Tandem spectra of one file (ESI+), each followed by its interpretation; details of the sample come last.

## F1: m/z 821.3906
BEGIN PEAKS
245.1134;100.0 = C10H17N2O5+
70.0655;78.2 = C4H8N+
279.1353;25.2
251.1402;18.1 = C13H19N2O3+
217.1336;16.4 = C13H17N2O+
249.1241;15.1 = C13H17N2O3+
261.1246;13.8 = C14H17N2O3+
221.1292;12.6 = C12H17N2O2+
150.0918;11.2 = C9H12NO+
180.1028;10.1 = C10H14NO2+
END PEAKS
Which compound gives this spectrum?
Best ion formula, uncertain: C38H57N6O14+. (p = 0.72). RT 4.3 min.

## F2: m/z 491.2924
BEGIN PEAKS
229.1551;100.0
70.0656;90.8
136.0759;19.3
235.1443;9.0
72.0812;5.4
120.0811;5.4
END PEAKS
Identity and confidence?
Fragments with one fitting formula: 136.0759 C8H10NO+, 120.0811 C8H10N+, 72.0812 C4H10N+, 70.0656 C4H8N+. Commonly read as 136.0759 (tyrosine immonium), 70.0656 (proline immonium), though other structures fit. Ranked ion formulas (unconfirmed): C30H39N2O4+, score 0.10. RT 4.3 min.

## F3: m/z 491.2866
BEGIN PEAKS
70.0655;100.0 = C4H8N+
229.1550;76.0 = C11H21N2O3+
136.0759;15.7 = C8H10NO+
120.0810;15.4 = C8H10N+
227.1030;10.2 = C10H15N2O4+
199.1080;10.0 = C9H15N2O3+
217.1340;8.8 = C13H17N2O+
344.1823;8.2 = C15H26N3O6+
235.1446;8.1 = C13H19N2O2+
229.1214;8.0
END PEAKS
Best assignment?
Likely formula C25H38N4O6 ([M+H]+, ion C25H39N4O6+). (p = 0.89). RT 4.3 min.
Ranked candidates for C25H38N4O6 [M+H]+: tyrosyl-l-valyl-l-prolyl-l-leucine, CC(C)CC(NC(=O)C1CCCN1C(=O)C(NC(=O)C(N)Cc1ccc(O)cc1)C(C)C)C(=O)O, p=0.18; CCC(C)C(NC(=O)C1CCCN1C(=O)C(NC(=O)C(N)Cc1ccc(O)cc1)C(C)C)C(=O)O (in silico), p=0.03; other, p=0.79

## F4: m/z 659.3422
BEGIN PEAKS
70.0655;100.0 = C4H8N+
245.1128;95.0 = C10H17N2O5+
217.1339;28.5 = C13H17N2O+
120.0809;5.6 = C8H10N+
72.0811;5.2 = C4H10N+
268.1654;4.7 = C13H22N3O3+
END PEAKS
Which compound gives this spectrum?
Likely CC(NC(=O)C(N)C(C)C)C(=O)N1CCCC1C(=O)NC(Cc1ccccc1)C(=O)N1CCCC1C(=O)NC(CCC(=O)O)C(=O)O or a close isomer (C32H46N6O9, [M+H]+). (p = 0.74). RT 4.3 min.
Ranked candidates for C32H46N6O9 [M+H]+: CC(NC(=O)C(N)C(C)C)C(=O)N1CCCC1C(=O)NC(Cc1ccccc1)C(=O)N1CCCC1C(=O)NC(CCC(=O)O)C(=O)O, p=0.74; other, p=0.26

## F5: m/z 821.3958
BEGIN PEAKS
245.1135;100.0 = C10H17N2O5+
70.0655;66.3 = C4H8N+
251.1397;20.9 = C13H19N2O3+
221.1290;17.3 = C12H17N2O2+
279.1339;17.1 = C14H19N2O4+
249.1243;15.7 = C13H17N2O3+
216.1238;15.1
261.1241;12.4 = C14H17N2O3+
180.1024;8.6 = C10H14NO2+
217.1352;8.2
END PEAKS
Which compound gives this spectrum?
Best ion formula, uncertain: C38H57N6O14+. (p = 0.72). RT 4.3 min.

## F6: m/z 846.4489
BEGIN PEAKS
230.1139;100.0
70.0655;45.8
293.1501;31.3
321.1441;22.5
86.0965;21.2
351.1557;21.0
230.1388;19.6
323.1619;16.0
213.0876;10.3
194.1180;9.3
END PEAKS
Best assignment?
Fragments with one fitting formula: 86.0965 C5H12N+, 70.0655 C4H8N+. Commonly read as 86.0965 (leucine or isoleucine immonium), 70.0655 (proline immonium), though other structures fit. RT 4.3 min.

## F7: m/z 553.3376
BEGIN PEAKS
70.0655;100.0 = C4H8N+
229.1552;41.3 = C11H21N2O3+
86.0967;23.2 = C5H12N+
212.1036;12.4 = C9H14N3O3+
183.1490;12.3 = C10H19N2O+
120.0808;11.5 = C8H10N+
277.1192;10.1
87.0554;9.6 = C3H7N2O+
211.1444;9.0 = C11H19N2O2+
72.0811;8.9 = C4H10N+
END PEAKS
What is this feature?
Best ion formula, uncertain: C26H45N6O7+. This scan alone may not settle the call. (p = 0.75). RT 4.4 min.
Ranked candidates for C26H44N6O7 [M+H]+: CCC(C)C(NC(=O)C(C)NC(=O)CNC(=O)C1CCCN1C(=O)C1CCCN1C(=O)C(N)C(C)C)C(=O)O, p=0.14; other, p=0.86

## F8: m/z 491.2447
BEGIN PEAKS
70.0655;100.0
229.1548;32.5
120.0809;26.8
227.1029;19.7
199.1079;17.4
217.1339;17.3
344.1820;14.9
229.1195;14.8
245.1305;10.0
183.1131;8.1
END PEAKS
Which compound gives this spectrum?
Fragments with one fitting formula: 120.0809 C8H10N+, 70.0655 C4H8N+. Commonly read as 120.0809 (phenylalanine immonium), 70.0655 (proline immonium), though other structures fit. RT 4.4 min.

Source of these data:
Sample origin: Bacteroides thetaiotaomicron
Mass spectrometer: Q Exactive
Study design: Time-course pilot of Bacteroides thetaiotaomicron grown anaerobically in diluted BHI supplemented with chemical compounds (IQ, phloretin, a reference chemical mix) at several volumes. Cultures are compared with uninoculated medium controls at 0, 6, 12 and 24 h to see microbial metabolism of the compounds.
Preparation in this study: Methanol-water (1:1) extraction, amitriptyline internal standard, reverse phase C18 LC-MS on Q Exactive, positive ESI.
Extract: methanol-water (1:1)
Dose: 10 uL
Setting: anaerobic
Material: culture supernatant
Method: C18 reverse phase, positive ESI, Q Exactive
Medium: diluted BHI
Strain: VPI-5482
Treatment: reference chemical mix
Time: 24 h
Project: Bacteroides thetaiotaomicron
